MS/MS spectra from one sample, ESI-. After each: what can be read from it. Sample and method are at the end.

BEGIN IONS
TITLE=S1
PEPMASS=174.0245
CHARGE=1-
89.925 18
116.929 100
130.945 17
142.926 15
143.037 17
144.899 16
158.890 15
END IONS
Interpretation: Reads as inorganic or metal-containing ion. This scan alone may not settle the call. Retention time: 1019 s. Energy setting: 40.

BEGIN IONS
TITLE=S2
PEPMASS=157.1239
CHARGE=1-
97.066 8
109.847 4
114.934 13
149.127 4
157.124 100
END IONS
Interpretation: Likely formula C9H18O2 ([M-H]-, ion C9H17O2-). Retention time: 1016 s. Energy setting: 40.

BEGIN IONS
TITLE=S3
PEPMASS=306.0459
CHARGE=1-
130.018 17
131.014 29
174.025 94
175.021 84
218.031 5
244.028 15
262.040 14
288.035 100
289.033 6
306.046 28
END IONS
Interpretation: Ranked ion formulas (unconfirmed): C13H10FN3O3P-, score 0.14. Precursor loses H2O to 288.035. Retention time: 1013 s. Energy setting: 40.

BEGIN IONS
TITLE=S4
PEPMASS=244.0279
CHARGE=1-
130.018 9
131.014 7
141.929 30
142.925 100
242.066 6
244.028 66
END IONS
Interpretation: Reads as inorganic or metal-containing ion. Retention time: 1011 s. Energy setting: 40.

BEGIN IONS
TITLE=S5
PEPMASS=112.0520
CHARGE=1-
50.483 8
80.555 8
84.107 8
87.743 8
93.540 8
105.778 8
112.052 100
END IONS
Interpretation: Best ion formula, uncertain: C4H6N3O-. This scan alone may not settle the call. Retention time: 1019 s. Energy setting: 40.

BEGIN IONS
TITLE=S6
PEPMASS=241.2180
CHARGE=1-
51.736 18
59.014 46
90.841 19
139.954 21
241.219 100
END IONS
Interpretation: Best ion formula, uncertain: C15H29O2-. This scan alone may not settle the call. Retention time: 1002 s. Energy setting: 40.

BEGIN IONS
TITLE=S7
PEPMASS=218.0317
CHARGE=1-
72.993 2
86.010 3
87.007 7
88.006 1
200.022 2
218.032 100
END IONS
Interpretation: Precursor loses H2O to 200.022. Retention time: 1017 s. Energy setting: 40.

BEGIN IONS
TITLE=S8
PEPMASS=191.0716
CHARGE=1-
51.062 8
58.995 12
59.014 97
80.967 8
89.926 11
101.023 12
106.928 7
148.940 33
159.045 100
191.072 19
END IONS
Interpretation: Precursor loses CH4O to 159.045. Retention time: 1015 s. Energy setting: 40.

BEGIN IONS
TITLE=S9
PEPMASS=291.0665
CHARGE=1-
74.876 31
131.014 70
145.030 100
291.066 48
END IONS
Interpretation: Best ion formula, uncertain: C18H11O4-. This scan alone may not settle the call. The spectrum may be mixed. Retention time: 1010 s. Energy setting: 40.
Annotated peaks: m/z 145.030 C9H5O2-; m/z 291.066 C18H11O4- precursor

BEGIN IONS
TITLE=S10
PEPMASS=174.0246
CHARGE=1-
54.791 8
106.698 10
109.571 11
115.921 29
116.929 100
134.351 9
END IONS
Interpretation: Reads as inorganic or metal-containing ion. This scan alone may not settle the call. Retention time: 1008 s. Energy setting: 40.

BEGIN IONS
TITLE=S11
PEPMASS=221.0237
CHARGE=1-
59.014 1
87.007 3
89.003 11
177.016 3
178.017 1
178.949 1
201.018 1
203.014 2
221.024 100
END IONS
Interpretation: Precursor loses H2O to 203.014, HF to 201.018. Retention time: 1010 s. Energy setting: 40.

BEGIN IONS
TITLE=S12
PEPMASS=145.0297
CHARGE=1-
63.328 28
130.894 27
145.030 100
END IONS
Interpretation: Best ion formula, uncertain: C9H5O2-. This scan alone may not settle the call. Retention time: 1014 s. Energy setting: 40.

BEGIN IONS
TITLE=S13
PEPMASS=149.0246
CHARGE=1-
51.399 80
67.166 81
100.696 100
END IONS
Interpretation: Best ion formula, uncertain: C8H5O3-. This scan alone may not settle the call. Some main peaks are unassigned, so the spectrum may be mixed. Retention time: 1004 s. Energy setting: 40.

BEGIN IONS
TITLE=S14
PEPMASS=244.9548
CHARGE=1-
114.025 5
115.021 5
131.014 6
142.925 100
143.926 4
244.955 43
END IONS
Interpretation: Reads as inorganic or metal-containing ion. Retention time: 1009 s. Energy setting: 40.

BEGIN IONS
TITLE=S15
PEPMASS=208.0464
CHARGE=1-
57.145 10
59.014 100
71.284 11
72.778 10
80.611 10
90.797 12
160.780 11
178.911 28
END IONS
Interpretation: Best ion formula, uncertain: C6H10NO7-. This scan alone may not settle the call. Retention time: 1002 s. Energy setting: 40.
Annotated peaks: m/z 59.014 C2H3O2-

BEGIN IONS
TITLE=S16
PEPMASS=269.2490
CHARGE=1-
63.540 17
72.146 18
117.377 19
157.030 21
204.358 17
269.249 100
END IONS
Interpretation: Best ion formula, uncertain: C17H33O2-. This scan alone may not settle the call. Retention time: 1013 s. Energy setting: 40.

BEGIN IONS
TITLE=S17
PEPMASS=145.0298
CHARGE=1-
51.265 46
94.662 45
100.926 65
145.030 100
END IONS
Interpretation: Best ion formula, uncertain: C9H5O2-. This scan alone may not settle the call. Some main peaks are unassigned, so the spectrum may be mixed. Retention time: 1004 s. Energy setting: 40.

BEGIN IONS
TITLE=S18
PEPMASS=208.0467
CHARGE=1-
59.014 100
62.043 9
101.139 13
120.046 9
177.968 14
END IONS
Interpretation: Best ion formula, uncertain: C6H10NO7-. This scan alone may not settle the call. Retention time: 1013 s. Energy setting: 40.
Annotated peaks: m/z 59.014 C2H3O2-

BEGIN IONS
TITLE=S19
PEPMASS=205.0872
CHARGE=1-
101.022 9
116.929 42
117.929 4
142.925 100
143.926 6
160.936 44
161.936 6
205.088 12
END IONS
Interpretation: Reads as inorganic or metal-containing ion. Retention time: 1011 s. Energy setting: 40.

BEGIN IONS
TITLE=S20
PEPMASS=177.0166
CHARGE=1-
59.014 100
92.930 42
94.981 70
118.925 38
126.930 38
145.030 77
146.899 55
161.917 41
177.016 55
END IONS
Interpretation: Reads as inorganic or metal-containing ion. The spectrum may be mixed. Retention time: 1004 s. Energy setting: 40.

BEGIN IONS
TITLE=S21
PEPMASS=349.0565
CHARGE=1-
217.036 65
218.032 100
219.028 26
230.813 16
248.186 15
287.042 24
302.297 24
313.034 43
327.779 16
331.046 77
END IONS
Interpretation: Ranked ion formulas (unconfirmed): C10H14N4O8P-, score 0.50; C17H12ClF2N2O2-, score 0.43. Precursor loses H2O to 331.046, 2 H2O to 313.034. Retention time: 1016 s. Energy setting: 40.

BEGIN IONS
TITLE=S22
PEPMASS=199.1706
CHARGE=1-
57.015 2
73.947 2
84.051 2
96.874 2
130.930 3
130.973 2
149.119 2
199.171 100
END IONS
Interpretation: Ion formula C12H23O2-; adduct and structure open. This scan alone may not settle the call. Retention time: 1016 s. Energy setting: 40.

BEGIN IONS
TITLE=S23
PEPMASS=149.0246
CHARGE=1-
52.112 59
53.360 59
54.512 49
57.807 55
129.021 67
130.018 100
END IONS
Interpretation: Best ion formula, uncertain: C8H5O3-. This scan alone may not settle the call. Some main peaks are unassigned, so the spectrum may be mixed. Retention time: 1014 s. Energy setting: 40.

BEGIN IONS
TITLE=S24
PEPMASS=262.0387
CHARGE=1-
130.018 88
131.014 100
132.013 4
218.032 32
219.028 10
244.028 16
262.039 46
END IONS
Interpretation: Reads as metal adduct ion. Retention time: 1020 s. Energy setting: 40.

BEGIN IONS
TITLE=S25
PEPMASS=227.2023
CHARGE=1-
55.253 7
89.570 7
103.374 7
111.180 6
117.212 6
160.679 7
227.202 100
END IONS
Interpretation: Best ion formula, uncertain: C14H27O2-. This scan alone may not settle the call. Retention time: 1011 s. Energy setting: 40.

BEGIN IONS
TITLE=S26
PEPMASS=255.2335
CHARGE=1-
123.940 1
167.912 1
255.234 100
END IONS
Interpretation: Best ion formula, uncertain: C16H31O2-. This scan alone may not settle the call. Retention time: 1018 s. Energy setting: 40.

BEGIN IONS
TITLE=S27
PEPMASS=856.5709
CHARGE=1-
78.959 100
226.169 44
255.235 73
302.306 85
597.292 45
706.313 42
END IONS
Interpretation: Best ion formula, uncertain: C46H83NO11P-. This scan alone may not settle the call. Retention time: 1002 s. Energy setting: 40.

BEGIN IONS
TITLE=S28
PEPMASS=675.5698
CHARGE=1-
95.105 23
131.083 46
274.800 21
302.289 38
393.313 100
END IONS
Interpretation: Best ion formula, uncertain: C41H75N2O5-. This scan alone may not settle the call. Retention time: 1002 s. Energy setting: 40.
Annotated peaks: m/z 131.083 C5H11N2O2-; m/z 393.313 C23H41N2O3-

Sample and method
Source: Mus musculus
Instrument: Thermo Q Exactive HF hybrid Orbitrap
Material: anterior cingulate cortex
Strain: FVB129 (wild-type control for FMR1)
Genotype: wild type
Run details: chromatography: Reversed phase; Thermo Hypersil GOLD aQ (100 x 2.1mm,1.9um); treatment: WT; sample source: Anterior Cingulate Cortex
Title: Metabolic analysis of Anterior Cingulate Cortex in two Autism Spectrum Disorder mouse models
